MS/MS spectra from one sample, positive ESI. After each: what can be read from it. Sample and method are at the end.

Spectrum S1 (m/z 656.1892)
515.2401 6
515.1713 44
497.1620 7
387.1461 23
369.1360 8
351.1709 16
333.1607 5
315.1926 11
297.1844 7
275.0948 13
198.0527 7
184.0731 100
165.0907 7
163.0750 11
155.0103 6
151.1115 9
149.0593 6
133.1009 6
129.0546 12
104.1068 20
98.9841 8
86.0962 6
Precursor loses C2H8NO4P to 515.1713. Low-mass fragments fit 151.1115 C10H15O+, 133.1009 C10H13+, 129.0546 C6H9O3+, 104.1068 C5H14NO+, 86.0962 C5H12N+. Commonly read as 104.1068 (choline), though other structures fit. Elutes at 13.5 min.

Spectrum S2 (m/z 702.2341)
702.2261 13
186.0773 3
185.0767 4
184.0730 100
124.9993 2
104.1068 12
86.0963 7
Low-mass fragments fit 104.1068 C5H14NO+, 86.0963 C5H12N+. Elutes at 13.6 min.

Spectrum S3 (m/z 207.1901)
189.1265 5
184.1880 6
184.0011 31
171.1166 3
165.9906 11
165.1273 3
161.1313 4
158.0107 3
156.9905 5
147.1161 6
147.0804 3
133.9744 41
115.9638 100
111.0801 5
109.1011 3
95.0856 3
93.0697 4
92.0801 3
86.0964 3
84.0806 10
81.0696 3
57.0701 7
No annotation. Elutes at 13.6 min.

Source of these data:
Source: Homo sapiens
Preparation in this study: UHPLC-MS/MS on Vanquish with Q-Exactive Orbitrap, positive polarity, data-dependent MS2 with different intensity/exclusion settings (IE0, IE1, IE2); pooled reference materials.
Material: serum
Method: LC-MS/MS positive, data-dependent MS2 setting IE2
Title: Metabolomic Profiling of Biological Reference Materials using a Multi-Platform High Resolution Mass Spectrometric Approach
